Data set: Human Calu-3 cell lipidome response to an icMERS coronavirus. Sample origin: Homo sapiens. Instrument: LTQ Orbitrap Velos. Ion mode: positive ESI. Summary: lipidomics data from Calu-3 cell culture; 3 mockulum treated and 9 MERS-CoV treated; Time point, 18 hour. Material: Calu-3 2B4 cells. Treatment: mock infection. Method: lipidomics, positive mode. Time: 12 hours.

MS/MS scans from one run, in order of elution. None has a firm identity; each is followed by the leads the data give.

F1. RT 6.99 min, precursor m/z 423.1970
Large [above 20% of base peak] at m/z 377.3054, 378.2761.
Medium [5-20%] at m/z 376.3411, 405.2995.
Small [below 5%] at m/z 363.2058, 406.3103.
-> Composition C20H32NaO8+; not identified further. Another ion of the same compound would help confirm this. Some main peaks are unassigned, so the spectrum may be mixed.

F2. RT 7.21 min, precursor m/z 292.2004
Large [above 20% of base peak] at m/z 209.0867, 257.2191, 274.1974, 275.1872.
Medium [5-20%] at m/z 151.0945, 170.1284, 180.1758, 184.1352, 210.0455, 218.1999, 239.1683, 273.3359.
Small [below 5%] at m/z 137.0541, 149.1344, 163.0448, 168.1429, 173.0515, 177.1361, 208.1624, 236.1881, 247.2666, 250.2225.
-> Tentative composition C16H26N3O2+. A better scan would help confirm this. Some main peaks are unassigned, so the spectrum may be mixed.

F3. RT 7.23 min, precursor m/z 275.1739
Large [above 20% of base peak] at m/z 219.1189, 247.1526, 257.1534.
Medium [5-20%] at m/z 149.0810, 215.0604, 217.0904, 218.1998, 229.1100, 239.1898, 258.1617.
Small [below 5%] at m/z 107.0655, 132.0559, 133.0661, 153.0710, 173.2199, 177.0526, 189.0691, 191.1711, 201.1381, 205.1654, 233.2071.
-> Tentative composition C16H23N2O2+. A better scan would help confirm this. Some main peaks are unassigned, so the spectrum may be mixed.

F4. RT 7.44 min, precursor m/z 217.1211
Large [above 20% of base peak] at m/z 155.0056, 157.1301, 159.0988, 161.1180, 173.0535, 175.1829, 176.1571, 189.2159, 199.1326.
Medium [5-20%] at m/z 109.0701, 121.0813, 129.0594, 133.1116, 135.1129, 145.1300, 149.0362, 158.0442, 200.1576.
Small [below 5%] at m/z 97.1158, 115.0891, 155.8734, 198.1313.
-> Tentative composition C14H17O2+. A better scan would help confirm this. Some main peaks are unassigned, so the spectrum may be mixed.

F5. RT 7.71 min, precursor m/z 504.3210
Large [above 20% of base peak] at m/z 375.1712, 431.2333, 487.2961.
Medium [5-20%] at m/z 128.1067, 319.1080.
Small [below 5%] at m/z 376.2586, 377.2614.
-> Tentative composition C29H47NO4P+.
Ranked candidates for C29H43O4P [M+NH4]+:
- CC(C)(C)c1cc2c(c(C(C)(C)C)c1)OP(=O)(O)Oc1c(cc(C(C)(C)C)cc1C(C)(C)C)C2: 47%
- other: 53%
Peak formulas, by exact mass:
- 487.2961 = C29H44O4P+ (loss of NH3)
- 431.2333 = C25H36O4P+ (loss of C4H11N)
- 375.1712 = C21H28O4P+ (loss of C8H19N)
- 319.1080 = C17H20O4P+ (loss of C12H27N)

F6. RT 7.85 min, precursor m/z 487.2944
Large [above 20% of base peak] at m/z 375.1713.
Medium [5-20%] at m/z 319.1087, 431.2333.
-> [M+H]+ of C29H43O4P; best candidate, uncertain: CC(C)(C)c1cc2c(c(C(C)(C)C)c1)OP(=O)(O)Oc1c(cc(C(C)(C)C)cc1C(C)(C)C)C2. Class: Organic phosphoric acids and derivatives.
Ranked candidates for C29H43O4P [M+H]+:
- CC(C)(C)c1cc2c(c(C(C)(C)C)c1)OP(=O)(O)Oc1c(cc(C(C)(C)C)cc1C(C)(C)C)C2: 53%
- CC(C)(C)c1ccc2c(C(C)(C)C)c1Cc1c(C(C)(C)C)ccc(c1C(C)(C)C)OP(=O)(O)O2: 4%
- COP1(=O)Oc2c(cc(C(C)(C)C)cc2C(C)(C)C)-c2cc(C(C)(C)C)cc(C(C)(C)C)c2O1: 4%
- CC(C)(C)c1cc2c(c(C(C)(C)C)c1)Cc1c(cc(C(C)(C)C)cc1C(C)(C)C)OP(=O)(O)O2: 4%
- other: 35%
Peak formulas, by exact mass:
- 431.2333 = C25H36O4P+ (loss of C4H8)
- 375.1713 = C21H28O4P+ (loss of C8H16)
- 319.1087 = C17H20O4P+ (loss of C12H24)

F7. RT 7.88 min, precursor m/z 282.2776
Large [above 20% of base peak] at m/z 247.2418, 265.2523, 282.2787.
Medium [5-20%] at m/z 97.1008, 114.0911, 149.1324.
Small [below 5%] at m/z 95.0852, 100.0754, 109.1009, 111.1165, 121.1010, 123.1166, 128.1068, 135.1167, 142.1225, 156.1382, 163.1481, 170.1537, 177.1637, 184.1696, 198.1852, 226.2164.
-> Tentatively the lipid FA 18:1 amide (C18H35NO, [M+H]+).
Peak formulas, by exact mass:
- 282.2787 = precursor
- 265.2523 = C18H33O+ (loss of NH3)
- 247.2418 = C18H31+ (loss of H2O + NH3)
- 226.2164 = C14H28NO+ (loss of C4H8)
- 198.1852 = C12H24NO+ (loss of C6H12)
- 184.1696 = C11H22NO+ (loss of C7H14)
- 170.1537 = C10H20NO+ (loss of C8H16)
- 156.1382 = C9H18NO+ (loss of C9H18)
- 149.1324 = C11H17+ (loss of C7H19NO)
- 142.1225 = C8H16NO+ (loss of C10H20)
- 135.1167 = C10H15+ (loss of C8H21NO)
- 128.1068 = C7H14NO+ (loss of C11H22)
- 123.1166 = C9H15+ (loss of C9H21NO)
- 121.1010 = C9H13+ (loss of C9H23NO)
- 114.0911 = C6H12NO+ (loss of C12H24)
- 111.1165 = C8H15+ (loss of C10H21NO)
- 109.1009 = C8H13+ (loss of C10H23NO)
- 100.0754 = C5H10NO+ (loss of C13H26)
- 97.1008 = C7H13+ (loss of C11H23NO)
- 95.0852 = C7H11+ (loss of C11H25NO)

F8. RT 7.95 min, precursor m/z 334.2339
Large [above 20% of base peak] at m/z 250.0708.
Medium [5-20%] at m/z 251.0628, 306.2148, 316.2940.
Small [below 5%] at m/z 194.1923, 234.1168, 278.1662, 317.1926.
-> Composition C18H33NNaO3+; not identified further. Another ion of the same compound would help confirm this. Some main peaks are unassigned, so the spectrum may be mixed.

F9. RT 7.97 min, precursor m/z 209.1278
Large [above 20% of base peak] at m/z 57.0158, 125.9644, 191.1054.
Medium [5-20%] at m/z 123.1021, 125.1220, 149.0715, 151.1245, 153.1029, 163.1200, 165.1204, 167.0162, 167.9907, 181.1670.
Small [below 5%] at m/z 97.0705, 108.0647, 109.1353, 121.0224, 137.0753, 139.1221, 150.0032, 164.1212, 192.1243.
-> Tentative composition C11H17N2O2+. A better scan would help confirm this. Some main peaks are unassigned, so the spectrum may be mixed.

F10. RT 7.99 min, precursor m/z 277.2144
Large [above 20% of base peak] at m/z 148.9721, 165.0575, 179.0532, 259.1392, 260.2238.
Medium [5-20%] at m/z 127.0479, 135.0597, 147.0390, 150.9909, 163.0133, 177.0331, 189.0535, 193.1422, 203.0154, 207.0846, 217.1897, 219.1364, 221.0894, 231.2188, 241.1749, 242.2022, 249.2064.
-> Composition C18H29O2+; not identified further. A better scan would help confirm this. Some main peaks are unassigned, so the spectrum may be mixed.

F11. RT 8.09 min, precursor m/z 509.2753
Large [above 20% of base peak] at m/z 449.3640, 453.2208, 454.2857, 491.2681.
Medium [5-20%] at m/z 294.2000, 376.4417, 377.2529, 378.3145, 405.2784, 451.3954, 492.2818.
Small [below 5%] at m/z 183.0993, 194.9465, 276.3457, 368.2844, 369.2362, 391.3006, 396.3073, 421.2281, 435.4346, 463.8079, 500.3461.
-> Tentative composition C29H43NaO4P+. Another ion of the same compound would help confirm this.

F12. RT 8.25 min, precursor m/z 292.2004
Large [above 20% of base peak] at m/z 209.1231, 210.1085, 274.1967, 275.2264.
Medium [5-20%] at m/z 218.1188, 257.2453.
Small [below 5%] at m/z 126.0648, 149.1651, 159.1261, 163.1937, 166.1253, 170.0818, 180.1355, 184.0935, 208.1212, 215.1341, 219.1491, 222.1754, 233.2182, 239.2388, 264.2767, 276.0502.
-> Tentative composition C16H26N3O2+. A better scan would help confirm this. Some main peaks are unassigned, so the spectrum may be mixed.

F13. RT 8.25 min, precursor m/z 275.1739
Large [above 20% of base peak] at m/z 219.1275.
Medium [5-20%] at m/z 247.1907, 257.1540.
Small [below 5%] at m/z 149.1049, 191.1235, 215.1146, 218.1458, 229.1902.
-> Tentative composition C16H23N2O2+. A better scan would help confirm this.

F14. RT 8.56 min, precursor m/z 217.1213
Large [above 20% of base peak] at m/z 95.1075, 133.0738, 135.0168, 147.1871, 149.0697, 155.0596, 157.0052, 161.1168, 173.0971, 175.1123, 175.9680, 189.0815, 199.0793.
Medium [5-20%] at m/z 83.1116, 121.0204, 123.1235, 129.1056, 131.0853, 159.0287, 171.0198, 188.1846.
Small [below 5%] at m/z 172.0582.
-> Composition C14H17O2+; not identified further. A better scan would help confirm this. Some main peaks are unassigned, so the spectrum may be mixed.

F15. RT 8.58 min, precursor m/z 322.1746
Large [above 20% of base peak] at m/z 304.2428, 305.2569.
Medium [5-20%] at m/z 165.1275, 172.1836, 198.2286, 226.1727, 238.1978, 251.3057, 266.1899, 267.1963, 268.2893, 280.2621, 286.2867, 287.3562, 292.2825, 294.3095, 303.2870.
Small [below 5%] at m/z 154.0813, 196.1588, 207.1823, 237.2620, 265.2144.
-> Tentative composition C16H24N3O4+. A better scan would help confirm this. Some main peaks are unassigned, so the spectrum may be mixed.

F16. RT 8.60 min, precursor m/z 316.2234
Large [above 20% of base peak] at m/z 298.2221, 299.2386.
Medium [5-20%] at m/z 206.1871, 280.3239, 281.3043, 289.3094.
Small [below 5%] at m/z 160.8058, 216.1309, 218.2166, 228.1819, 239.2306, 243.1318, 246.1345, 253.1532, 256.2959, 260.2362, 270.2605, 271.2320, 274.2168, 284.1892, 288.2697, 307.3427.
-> Composition C18H31NNaO2+; not identified further. Another ion of the same compound would help confirm this. Some main peaks are unassigned, so the spectrum may be mixed.

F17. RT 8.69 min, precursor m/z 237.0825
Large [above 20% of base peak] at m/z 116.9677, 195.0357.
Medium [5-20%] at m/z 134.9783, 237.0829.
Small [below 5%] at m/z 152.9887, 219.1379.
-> Probably not a sample metabolite as such: calcium adduct ion, CaC8H21O3S+.

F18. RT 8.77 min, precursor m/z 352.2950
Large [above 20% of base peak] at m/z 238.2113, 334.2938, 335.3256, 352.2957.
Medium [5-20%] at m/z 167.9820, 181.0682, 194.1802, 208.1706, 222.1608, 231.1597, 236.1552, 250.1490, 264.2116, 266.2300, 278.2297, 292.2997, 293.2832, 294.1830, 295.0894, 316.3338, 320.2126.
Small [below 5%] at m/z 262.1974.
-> Tentative composition C20H38N3O2+. A better scan would help confirm this. Some main peaks are unassigned, so the spectrum may be mixed.

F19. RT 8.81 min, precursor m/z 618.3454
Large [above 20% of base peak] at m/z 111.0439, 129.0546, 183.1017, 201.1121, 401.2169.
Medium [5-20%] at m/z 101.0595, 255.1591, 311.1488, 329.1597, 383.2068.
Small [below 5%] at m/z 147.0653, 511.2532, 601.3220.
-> [M+NH4]+ of C30H48O12; best candidate, uncertain: (AA-BD)3 cyclic, O=C1CCCCC(=O)OCCCCOC(=O)CCCCC(=O)OCCCCOC(=O)CCCCC(=O)OCCCCO1. Class: Carboxylic acids and derivatives.
Ranked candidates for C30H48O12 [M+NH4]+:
- (AA-BD)3 cyclic, O=C1CCCCC(=O)OCCCCOC(=O)CCCCC(=O)OCCCCOC(=O)CCCCC(=O)OCCCCO1: 67%
- other: 33%
Peak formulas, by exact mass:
- 401.2169 = C20H33O8+
- 383.2068 = C20H31O7+
- 329.1597 = C16H25O7+
- 311.1488 = C16H23O6+
- 255.1591 = C14H23O4+
- 201.1121 = C10H17O4+
- 183.1017 = C10H15O3+
- 147.0653 = C6H11O4+
- 129.0546 = C6H9O3+
- 111.0439 = C6H7O2+
- 101.0595 = C5H9O2+

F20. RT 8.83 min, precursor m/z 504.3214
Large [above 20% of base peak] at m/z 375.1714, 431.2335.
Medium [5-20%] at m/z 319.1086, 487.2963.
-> Tentative composition C29H47NO4P+.
Ranked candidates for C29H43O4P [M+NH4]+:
- CC(C)(C)c1cc2c(c(C(C)(C)C)c1)OP(=O)(O)Oc1c(cc(C(C)(C)C)cc1C(C)(C)C)C2: 47%
- other: 53%
Peak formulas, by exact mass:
- 487.2963 = C29H44O4P+ (loss of NH3)
- 431.2335 = C25H36O4P+ (loss of C4H11N)
- 375.1714 = C21H28O4P+ (loss of C8H19N)
- 319.1086 = C17H20O4P+ (loss of C12H27N)

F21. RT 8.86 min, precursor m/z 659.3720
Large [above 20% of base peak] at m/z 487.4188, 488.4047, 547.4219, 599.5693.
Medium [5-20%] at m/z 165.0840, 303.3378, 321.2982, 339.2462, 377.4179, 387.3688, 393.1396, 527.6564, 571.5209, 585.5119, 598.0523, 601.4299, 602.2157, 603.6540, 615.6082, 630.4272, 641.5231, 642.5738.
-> Composition C32H55N2O12+; not identified further. Another ion of the same compound would help confirm this. Some main peaks are unassigned, so the spectrum may be mixed.

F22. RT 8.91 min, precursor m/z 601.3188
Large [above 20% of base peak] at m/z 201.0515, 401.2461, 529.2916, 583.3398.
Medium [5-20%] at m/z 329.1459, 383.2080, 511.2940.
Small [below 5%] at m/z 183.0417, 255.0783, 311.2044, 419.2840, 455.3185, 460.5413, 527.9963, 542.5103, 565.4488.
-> Composition C30H49O12+; not identified further. A better scan would help confirm this. Some main peaks are unassigned, so the spectrum may be mixed.
